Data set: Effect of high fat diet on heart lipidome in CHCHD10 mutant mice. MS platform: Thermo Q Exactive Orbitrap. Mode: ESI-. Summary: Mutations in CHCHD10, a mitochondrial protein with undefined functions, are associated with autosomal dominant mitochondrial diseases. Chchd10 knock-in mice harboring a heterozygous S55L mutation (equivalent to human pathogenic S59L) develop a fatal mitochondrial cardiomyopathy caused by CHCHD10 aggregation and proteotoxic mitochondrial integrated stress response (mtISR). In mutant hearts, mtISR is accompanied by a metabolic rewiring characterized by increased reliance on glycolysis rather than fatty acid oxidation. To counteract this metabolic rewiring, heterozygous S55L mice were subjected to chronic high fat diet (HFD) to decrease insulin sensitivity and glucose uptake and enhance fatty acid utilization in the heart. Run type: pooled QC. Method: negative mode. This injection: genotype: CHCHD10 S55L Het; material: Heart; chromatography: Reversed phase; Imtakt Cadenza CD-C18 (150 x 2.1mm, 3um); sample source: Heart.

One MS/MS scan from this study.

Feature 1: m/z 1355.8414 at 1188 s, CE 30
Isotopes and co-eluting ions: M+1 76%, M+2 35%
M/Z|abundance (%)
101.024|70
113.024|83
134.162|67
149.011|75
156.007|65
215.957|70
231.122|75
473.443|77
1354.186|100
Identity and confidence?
Ion formula probably C67H123N2O25-.
